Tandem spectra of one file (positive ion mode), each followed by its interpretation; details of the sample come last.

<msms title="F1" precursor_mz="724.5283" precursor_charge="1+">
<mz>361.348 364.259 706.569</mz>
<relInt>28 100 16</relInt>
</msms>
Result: The ion is C41H75NO7P+. RT 20.2 min.

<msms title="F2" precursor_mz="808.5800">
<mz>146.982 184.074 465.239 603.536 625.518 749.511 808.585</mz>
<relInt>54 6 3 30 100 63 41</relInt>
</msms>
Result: Best ion formula, uncertain: C44H84NNaO8P+. Class: Glycerophospholipids. RT 21.0 min.
Fragment ions: 146.982 C2H5NaO4P+; 749.511 C41H75NaO8P+ (loss of C3H9N); 808.585 C44H84NNaO8P+ precursor

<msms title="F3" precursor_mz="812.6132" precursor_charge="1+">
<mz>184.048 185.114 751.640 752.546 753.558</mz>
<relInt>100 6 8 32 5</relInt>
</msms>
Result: Best ion formula, uncertain: C44H88NNaO8P+. RT 20.9 min.

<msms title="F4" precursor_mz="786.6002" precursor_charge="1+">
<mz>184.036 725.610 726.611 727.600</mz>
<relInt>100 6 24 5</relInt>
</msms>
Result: Best ion formula, uncertain: C44H85NO8P+. Class: Glycerophospholipids. RT 20.5 min.
Fragment ions: 184.036 C4H11NO5P+; 727.600 C43H84O6P+ (loss of CHNO2)

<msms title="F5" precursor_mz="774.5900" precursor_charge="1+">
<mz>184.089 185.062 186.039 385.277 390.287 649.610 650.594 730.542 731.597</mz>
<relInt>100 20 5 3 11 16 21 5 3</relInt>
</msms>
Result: Best ion formula, uncertain: C46H80NO8+. RT 20.1 min.
Fragment ions: 184.089 C13H12O+•; 186.039 C7H8NO5+; 390.287 C20H40NO6+

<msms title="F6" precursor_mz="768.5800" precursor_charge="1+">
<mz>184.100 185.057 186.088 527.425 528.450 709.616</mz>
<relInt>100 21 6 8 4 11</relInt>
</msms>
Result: Best ion formula, uncertain: C44H81NO7P+. The selected precursor is its M+2 isotope peak. RT 19.8 min.

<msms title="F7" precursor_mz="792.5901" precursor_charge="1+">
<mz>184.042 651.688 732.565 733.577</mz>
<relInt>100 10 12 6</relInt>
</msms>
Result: Best ion formula, uncertain: C46H83NO7P+. This scan alone may not settle the call. RT 19.6 min.

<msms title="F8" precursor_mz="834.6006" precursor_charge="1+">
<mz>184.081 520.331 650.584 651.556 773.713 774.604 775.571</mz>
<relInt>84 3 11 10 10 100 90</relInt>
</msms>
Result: The ion is C48H85NO8P+. RT 20.0 min.

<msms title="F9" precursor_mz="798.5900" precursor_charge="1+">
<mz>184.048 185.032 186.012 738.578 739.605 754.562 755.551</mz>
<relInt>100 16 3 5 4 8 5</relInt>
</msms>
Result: Best ion formula, uncertain: C45H83NO8P+. The selected precursor is its M+2 isotope peak. RT 19.8 min.

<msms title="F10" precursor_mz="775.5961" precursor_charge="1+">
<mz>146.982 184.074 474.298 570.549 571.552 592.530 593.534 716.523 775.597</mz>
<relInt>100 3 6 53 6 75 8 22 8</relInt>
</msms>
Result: Best ion formula, uncertain: C42H84N2O8P+. This scan alone may not settle the call. RT 19.4 min.
Fragment ions: 474.298 C24H45NO6P+; 592.530 C37H70NO4+; 716.523 C39H75NO8P+ (loss of C3H9N); 775.597 C42H84N2O8P+ precursor

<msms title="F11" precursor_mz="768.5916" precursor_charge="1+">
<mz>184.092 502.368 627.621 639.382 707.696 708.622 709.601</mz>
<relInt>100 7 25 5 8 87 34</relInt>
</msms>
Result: Best ion formula, uncertain: C44H83NO7P+. This scan alone may not settle the call. Much of the strong signal is not assigned to this ion. RT 20.3 min.

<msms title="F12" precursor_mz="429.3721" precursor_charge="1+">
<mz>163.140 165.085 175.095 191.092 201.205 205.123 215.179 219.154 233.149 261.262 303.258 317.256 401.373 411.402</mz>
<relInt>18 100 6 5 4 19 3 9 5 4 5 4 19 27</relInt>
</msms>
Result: The ion is C29H49O2+. This scan alone may not settle the call. Much of the strong signal is not assigned to this ion. RT 20.8 min.

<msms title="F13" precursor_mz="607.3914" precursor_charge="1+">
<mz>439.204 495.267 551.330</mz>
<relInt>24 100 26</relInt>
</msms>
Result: Ion C38H56O4P+, likely [M+H]+ of C38H55O4P; structure open. Class: Organic phosphoric acids and derivatives. RT 21.2 min.
Ranked candidates for C38H55O4P [M+H]+: 0.16 CC(C)(C)c1ccc(OP(=O)(Oc2ccc(C(C)(C)C)cc2C(C)(C)C)Oc2ccc(C(C)(C)C)cc2C(C)(C)C)cc1 (in silico); 0.04 (2-tert-butylphenyl) bis(2,4-ditert-butylphenyl) phosphate, CC(C)(C)c1ccc(OP(=O)(Oc2ccccc2C(C)(C)C)Oc2ccc(C(C)(C)C)cc2C(C)(C)C)c(C(C)(C)C)c1; 0.80 not listed
Fragment ions: 439.204 C26H32O4P+; 495.267 C30H40O4P+; 551.330 C34H48O4P+ (loss of C4H8)

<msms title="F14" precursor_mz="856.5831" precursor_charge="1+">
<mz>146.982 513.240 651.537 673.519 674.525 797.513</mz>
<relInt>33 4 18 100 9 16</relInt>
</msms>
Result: Tentatively the lipid PC 40:6 (C48H84NO8P, [M+Na]+). RT 20.2 min.
Fragment ions: 146.982 C2H5NaO4P+; 513.240 C27H39NaO6P+; 797.513 C45H75NaO8P+ (loss of C3H9N)

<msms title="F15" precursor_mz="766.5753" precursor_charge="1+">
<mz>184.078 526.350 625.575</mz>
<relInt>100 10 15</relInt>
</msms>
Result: The ion is C44H81NO7P+. Much of the strong signal is not assigned to this ion. RT 19.8 min.

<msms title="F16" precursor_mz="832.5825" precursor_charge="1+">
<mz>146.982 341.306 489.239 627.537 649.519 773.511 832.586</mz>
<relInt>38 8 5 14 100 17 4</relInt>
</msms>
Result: Tentatively the lipid PC 38:4 (C46H84NO8P, [M+Na]+). RT 20.7 min.
Fragment ions: 146.982 C2H5NaO4P+; 341.306 C21H41O3+; 489.239 C25H39NaO6P+; 773.511 C43H75NaO8P+ (loss of C3H9N); 832.586 C46H84NNaO8P+ precursor

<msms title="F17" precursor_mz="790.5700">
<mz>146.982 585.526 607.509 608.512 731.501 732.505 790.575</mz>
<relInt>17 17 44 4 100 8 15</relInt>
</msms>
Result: Ion C44H82NNaO7P+, likely [M+Na]+ of C44H82NO7P; structure open. Class: Glycerophospholipids. RT 20.0 min.
Fragment ions: 146.982 C2H5NaO4P+; 731.501 C41H73NaO7P+ (loss of C3H9N); 790.575 C44H82NNaO7P+ precursor

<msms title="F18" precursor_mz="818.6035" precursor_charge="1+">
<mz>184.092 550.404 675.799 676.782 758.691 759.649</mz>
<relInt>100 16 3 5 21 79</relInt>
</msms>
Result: Best ion formula, uncertain: C48H85NO7P+. This scan alone may not settle the call. Much of the strong signal is not assigned to this ion. RT 21.1 min.

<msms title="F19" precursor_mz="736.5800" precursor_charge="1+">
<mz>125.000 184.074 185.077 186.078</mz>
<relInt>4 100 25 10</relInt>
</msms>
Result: Tentatively the lipid PC O-32:0;O (C40H82NO8P, [M+H]+). RT 20.2 min.
Fragment ions: 184.074 C5H15NO4P+

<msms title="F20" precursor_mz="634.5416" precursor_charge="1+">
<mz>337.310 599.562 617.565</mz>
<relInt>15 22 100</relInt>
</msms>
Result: Best ion formula, uncertain: C39H72NO5+. Much of the strong signal is not assigned to this ion. RT 21.4 min.

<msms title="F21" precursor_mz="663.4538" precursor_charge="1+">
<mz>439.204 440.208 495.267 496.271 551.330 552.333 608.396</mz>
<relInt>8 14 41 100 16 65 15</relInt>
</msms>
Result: Likely Tris(2,4-di-tert-butylphenyl)phosphate, CC(C)(C)c1ccc(OP(=O)(Oc2ccc(C(C)(C)C)cc2C(C)(C)C)Oc2ccc(C(C)(C)C)cc2C(C)(C)C)c(C(C)(C)C)c1 (C42H63O4P, [M+H]+). RT 21.1 min.

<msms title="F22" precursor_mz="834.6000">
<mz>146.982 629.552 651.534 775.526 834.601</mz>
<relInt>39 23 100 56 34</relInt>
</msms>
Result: Best ion formula, uncertain: C46H86NNaO8P+. Class: Glycerophospholipids. RT 21.5 min.
Fragment ions: 146.982 C2H5NaO4P+; 775.526 C43H77NaO8P+ (loss of C3H9N); 834.601 C46H86NNaO8P+ precursor

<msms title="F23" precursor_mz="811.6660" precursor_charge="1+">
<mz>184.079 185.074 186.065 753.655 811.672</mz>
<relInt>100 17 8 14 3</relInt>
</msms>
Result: Best ion formula, uncertain: C47H92N2O6P+. Much of the strong signal is not assigned to this ion. RT 19.4 min.

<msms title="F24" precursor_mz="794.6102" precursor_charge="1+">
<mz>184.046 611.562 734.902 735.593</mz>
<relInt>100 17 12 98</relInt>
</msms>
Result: Best ion formula, uncertain: C46H85NO7P+. This scan alone may not settle the call. RT 20.0 min.

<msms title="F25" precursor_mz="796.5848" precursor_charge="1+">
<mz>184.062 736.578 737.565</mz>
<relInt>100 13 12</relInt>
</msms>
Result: Best ion formula, uncertain: C45H83NO8P+. RT 19.7 min.
Fragment ions: 184.062 C8H10NO4+; 736.578 C44H81O6P+•

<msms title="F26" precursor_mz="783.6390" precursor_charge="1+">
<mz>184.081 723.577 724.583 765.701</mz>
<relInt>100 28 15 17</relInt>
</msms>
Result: Best ion formula, uncertain: C45H88N2O6P+. This scan alone may not settle the call. RT 20.7 min.

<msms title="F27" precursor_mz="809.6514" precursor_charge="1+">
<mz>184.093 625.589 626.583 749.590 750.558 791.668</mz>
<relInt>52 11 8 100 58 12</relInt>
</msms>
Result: Best ion formula, uncertain: C47H90N2O6P+. This scan alone may not settle the call. RT 21.1 min.

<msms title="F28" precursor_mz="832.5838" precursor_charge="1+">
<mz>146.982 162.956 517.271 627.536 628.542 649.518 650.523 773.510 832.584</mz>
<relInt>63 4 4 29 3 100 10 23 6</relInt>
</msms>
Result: The ion is C46H84NNaO8P+. Class: Glycerophospholipids. RT 20.1 min.
Fragment ions: 146.982 C2H5NaO4P+; 517.271 C27H43NaO6P+; 773.510 C43H75NaO8P+ (loss of C3H9N); 832.584 C46H84NNaO8P+ precursor

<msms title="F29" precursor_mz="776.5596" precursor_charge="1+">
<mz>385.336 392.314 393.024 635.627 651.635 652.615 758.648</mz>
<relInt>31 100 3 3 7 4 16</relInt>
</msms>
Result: Best ion formula, uncertain: C45H79NO7P+. This scan alone may not settle the call. RT 21.5 min.

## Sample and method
MS platform: LTQ Velos ETD
Run type: pooled QC
Method: LC-MS/MS lipidomics, positive mode
Project: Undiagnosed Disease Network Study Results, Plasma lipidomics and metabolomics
